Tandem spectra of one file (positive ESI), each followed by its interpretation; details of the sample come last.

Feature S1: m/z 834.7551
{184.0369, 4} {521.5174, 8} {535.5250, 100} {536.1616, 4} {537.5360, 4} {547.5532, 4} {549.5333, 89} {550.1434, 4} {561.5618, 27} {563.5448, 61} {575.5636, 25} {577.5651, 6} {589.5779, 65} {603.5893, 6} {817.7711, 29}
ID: Best ion formula, uncertain: C52H100NO6+. This scan alone may not settle the call. Retention 66.7 min.

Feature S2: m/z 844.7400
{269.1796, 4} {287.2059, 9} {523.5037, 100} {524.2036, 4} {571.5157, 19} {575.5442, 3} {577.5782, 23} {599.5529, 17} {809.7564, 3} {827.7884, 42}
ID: Composition C53H98NO6+; not identified further. This scan alone may not settle the call. Retention 65.9 min.

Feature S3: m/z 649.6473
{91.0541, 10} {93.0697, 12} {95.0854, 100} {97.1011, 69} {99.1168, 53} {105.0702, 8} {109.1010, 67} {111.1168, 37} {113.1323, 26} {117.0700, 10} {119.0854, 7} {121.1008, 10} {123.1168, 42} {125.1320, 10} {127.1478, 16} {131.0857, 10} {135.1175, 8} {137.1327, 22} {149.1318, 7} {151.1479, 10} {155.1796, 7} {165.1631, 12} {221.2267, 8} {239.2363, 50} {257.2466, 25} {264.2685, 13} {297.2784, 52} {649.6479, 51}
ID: Tentative formulas, best first: C43H85O3+, score 0.87. If right, neutral C43H84O3, [M+H]+. Assuming C43H85O3+: fragments: 297.2784 C19H37O2+, 257.2466 C16H33O2+, 239.2363 C16H31O+, 221.2267 C16H29+, 165.1631 C12H21+, 155.1796 C11H23+, 151.1479 C11H19+, 149.1318 C11H17+, 137.1327 C10H17+, 135.1175 C10H15+, 131.0857 C10H11+, 127.1478 C9H19+, 125.1320 C9H17+, 123.1168 C9H15+, 121.1008 C9H13+, 119.0854 C9H11+, 117.0700 C9H9+, 113.1323 C8H17+, 111.1168 C8H15+, 109.1010 C8H13+, 105.0702 C8H9+, 99.1168 C7H15+, 97.1011 C7H13+, 95.0854 C7H11+, 93.0697 C7H9+, 91.0541 C7H7+. Retention 66.5 min.

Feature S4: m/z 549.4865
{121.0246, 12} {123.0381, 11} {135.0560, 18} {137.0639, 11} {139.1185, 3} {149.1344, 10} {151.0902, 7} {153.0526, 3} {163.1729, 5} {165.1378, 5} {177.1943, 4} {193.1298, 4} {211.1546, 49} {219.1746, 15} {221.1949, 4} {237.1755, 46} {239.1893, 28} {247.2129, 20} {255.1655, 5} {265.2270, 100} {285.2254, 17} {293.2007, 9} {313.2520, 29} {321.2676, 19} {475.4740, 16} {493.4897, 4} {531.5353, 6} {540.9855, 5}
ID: Composition C35H65O4+; not identified further. This scan alone may not settle the call. Much of the strong signal is not assigned to this ion. Retention 66.0 min.

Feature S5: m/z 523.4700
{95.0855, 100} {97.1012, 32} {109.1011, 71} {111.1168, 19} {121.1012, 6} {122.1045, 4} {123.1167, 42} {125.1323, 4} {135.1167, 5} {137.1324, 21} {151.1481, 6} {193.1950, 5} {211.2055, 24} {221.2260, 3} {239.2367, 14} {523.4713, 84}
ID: Best ion formula, uncertain: C33H63O4+. Retention 66.2 min.
Peak assignments: m/z 523.4713 precursor; m/z 239.2367 C16H31O+; m/z 211.2055 C14H27O+; m/z 193.1950 C14H25+; m/z 151.1481 C11H19+; m/z 137.1324 C10H17+; m/z 135.1167 C10H15+; m/z 123.1167 C9H15+; m/z 121.1012 C9H13+; m/z 111.1168 C8H15+; m/z 109.1011 C8H13+; m/z 97.1012 C7H13+; m/z 95.0855 C7H11+

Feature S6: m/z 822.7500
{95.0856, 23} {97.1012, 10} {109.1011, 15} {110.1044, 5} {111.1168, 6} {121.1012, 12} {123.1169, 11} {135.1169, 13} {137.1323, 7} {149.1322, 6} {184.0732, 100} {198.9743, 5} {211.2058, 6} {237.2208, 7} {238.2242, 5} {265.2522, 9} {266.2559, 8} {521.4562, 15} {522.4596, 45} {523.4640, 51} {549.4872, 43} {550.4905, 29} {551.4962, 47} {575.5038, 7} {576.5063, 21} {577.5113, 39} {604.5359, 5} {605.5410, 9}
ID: Small ions: 149.1322 C11H17+, 137.1323 C10H17+, 135.1169 C10H15+, 123.1169 C9H15+, 121.1012 C9H13+, 111.1168 C8H15+, 109.1011 C8H13+, 97.1012 C7H13+, 95.0856 C7H11+. Retention 65.8 min.

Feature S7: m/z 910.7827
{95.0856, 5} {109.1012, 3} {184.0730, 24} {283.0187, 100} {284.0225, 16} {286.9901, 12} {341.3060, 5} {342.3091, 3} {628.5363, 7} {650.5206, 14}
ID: Best ion formula, uncertain: C58H104NO6+. Much of the strong signal is not assigned to this ion. Retention 66.7 min.

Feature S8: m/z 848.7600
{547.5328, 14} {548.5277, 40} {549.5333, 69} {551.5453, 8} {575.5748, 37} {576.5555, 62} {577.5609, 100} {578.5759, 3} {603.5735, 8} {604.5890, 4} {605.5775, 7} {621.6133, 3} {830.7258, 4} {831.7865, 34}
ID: Best ion formula, uncertain: C53H100NO6+. What was isolated is the M+2 isotope of that ion. Retention 65.9 min.

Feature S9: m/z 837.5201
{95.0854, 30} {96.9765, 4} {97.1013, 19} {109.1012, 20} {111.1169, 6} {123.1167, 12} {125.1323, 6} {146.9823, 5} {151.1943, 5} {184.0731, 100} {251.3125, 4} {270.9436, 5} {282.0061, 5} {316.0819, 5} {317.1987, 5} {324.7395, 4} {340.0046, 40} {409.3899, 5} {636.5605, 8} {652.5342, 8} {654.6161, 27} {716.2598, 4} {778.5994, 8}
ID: Small ions: 125.1323 C9H17+, 123.1167 C9H15+, 111.1169 C8H15+, 109.1012 C8H13+, 97.1013 C7H13+, 95.0854 C7H11+. Retention 64.3 min.

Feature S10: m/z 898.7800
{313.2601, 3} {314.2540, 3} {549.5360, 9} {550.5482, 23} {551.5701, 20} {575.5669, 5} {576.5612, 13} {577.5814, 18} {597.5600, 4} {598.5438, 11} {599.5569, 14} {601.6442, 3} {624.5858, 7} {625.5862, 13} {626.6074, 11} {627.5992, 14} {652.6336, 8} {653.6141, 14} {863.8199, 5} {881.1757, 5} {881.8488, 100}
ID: Best ion formula, uncertain: C57H104NO6+. This scan alone may not settle the call. Retention 65.8 min.

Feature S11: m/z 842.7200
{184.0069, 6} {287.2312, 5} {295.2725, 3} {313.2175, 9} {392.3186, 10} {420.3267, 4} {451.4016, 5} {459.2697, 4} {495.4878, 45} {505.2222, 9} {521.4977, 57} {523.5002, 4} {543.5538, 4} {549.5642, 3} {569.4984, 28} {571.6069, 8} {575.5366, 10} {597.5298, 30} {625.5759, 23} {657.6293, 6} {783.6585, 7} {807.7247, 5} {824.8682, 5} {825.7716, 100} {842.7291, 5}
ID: Best ion formula, uncertain: C53H96NO6+. Retention 64.3 min.

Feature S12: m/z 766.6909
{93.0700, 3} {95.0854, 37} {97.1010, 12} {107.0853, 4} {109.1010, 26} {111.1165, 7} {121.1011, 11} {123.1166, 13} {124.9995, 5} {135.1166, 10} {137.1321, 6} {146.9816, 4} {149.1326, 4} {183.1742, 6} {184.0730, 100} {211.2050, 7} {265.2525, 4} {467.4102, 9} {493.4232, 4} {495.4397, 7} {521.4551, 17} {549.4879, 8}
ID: Small ions: 137.1321 C10H17+, 135.1166 C10H15+, 123.1166 C9H15+, 121.1011 C9H13+, 111.1165 C8H15+, 109.1010 C8H13+, 97.1010 C7H13+, 95.0854 C7H11+. Retention 64.2 min.

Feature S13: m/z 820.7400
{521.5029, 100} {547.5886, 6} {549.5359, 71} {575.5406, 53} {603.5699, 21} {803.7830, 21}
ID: Composition C51H98NO6+; not identified further. This scan alone may not settle the call. Retention 65.7 min.

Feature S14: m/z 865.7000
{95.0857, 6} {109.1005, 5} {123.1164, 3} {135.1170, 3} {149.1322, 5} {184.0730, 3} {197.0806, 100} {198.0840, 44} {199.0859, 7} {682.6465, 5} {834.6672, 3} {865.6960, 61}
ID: Small ions: 109.1005 C8H13+, 95.0857 C7H11+. Retention 64.6 min.

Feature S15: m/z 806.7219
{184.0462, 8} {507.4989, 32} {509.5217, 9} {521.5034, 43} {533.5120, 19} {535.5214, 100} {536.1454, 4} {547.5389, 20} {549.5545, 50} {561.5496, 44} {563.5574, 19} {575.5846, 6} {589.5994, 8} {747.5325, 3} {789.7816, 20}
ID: Best ion formula, uncertain: C50H96NO6+. Retention 65.4 min.

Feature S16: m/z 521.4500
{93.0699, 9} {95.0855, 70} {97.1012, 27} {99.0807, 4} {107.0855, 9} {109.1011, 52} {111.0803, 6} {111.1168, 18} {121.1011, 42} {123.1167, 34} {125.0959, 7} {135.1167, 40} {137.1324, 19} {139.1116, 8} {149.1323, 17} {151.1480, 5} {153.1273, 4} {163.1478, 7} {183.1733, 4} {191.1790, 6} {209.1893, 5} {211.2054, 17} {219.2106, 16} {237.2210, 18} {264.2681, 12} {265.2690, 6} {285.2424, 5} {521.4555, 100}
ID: Small ions: 163.1478 C12H19+, 153.1273 C10H17O+, 151.1480 C11H19+, 149.1323 C11H17+, 139.1116 C9H15O+, 137.1324 C10H17+, 135.1167 C10H15+, 125.0959 C8H13O+, 123.1167 C9H15+, 121.1011 C9H13+, 111.1168 C8H15+, 111.0803 C7H11O+, 109.1011 C8H13+, 107.0855 C8H11+, 99.0807 C6H11O+, 97.1012 C7H13+, 95.0855 C7H11+, 93.0699 C7H9+. Tentative formulas, best first: C28H61N2O6+, score 0.08. Retention 66.3 min.

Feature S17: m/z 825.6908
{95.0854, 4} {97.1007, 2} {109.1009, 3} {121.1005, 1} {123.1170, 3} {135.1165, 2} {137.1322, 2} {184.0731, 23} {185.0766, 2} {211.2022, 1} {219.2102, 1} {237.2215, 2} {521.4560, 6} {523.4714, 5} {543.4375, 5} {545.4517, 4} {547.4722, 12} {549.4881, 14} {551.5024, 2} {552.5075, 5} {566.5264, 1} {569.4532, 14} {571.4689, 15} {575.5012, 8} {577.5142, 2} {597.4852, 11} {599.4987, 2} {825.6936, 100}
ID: Small ions: 137.1322 C10H17+, 135.1165 C10H15+, 123.1170 C9H15+, 121.1005 C9H13+, 109.1009 C8H13+, 97.1007 C7H13+, 95.0854 C7H11+. Retention 66.3 min.

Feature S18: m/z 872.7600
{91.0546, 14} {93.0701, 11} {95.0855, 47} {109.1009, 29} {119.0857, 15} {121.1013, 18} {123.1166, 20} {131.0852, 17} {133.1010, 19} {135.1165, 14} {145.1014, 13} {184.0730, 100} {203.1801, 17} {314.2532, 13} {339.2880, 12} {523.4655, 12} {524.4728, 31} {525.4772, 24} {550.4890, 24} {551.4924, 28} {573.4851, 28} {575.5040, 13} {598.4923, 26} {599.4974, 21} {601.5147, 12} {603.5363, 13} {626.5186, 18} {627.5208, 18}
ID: Small ions: 145.1014 C11H13+, 135.1165 C10H15+, 133.1010 C10H13+, 131.0852 C10H11+, 123.1166 C9H15+, 121.1013 C9H13+, 119.0857 C9H11+, 109.1009 C8H13+, 95.0855 C7H11+, 93.0701 C7H9+, 91.0546 C7H7+. Retention 65.9 min.

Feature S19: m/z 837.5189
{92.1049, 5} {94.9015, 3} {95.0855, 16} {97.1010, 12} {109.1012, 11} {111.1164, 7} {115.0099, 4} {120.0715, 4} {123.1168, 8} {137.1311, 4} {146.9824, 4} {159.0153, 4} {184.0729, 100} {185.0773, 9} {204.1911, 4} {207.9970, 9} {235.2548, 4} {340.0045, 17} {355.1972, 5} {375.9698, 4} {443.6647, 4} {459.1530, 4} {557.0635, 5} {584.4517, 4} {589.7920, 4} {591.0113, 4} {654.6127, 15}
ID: Small ions: 123.1168 C9H15+, 111.1164 C8H15+, 109.1012 C8H13+, 97.1010 C7H13+, 95.0855 C7H11+. Retention 65.4 min.

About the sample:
Organism: Homo sapiens
Instrument: LTQ Orbitrap Velos
Preparation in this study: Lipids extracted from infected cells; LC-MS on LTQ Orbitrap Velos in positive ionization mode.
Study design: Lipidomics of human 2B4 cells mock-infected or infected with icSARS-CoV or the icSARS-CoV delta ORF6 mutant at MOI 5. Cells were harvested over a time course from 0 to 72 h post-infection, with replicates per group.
Run details: treatment: icSARS-CoV infection; dose: MOI 5; method: lipidomics, positive ionization, LTQ Orbitrap Velos; strain: 2B4; time: 72 h post-infection; material: cells
Project: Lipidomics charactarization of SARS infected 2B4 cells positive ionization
